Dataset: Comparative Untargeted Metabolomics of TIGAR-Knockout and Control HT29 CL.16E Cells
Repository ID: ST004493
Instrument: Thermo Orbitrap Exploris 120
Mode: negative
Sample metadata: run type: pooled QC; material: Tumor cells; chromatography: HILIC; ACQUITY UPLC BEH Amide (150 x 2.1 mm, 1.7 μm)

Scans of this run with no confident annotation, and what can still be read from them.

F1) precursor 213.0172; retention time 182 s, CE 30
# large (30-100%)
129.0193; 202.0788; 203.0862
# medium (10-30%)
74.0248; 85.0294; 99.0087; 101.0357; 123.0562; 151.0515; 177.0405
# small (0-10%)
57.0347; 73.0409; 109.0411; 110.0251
Ion formula C6H10ClO6-; adduct and structure open. Some main peaks are unassigned, so the spectrum may be mixed.

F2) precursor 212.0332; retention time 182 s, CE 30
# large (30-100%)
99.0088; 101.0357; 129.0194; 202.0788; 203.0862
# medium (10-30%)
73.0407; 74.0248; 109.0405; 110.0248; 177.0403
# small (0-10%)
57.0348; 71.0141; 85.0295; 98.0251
Ion formula probably C6H11ClNO5-. A better scan would help confirm this. Some main peaks are unassigned, so the spectrum may be mixed. The spectrum may be mixed.

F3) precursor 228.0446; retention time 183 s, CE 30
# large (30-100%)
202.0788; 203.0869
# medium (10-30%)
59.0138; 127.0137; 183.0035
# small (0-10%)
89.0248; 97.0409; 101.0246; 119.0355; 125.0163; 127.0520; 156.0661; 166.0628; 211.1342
By mass alone: 101.0246 C4H5O3-, 97.0409 C4H5N2O-, 89.0248 C3H5O3-, 59.0138 C2H3O2-. The spectrum may be mixed.
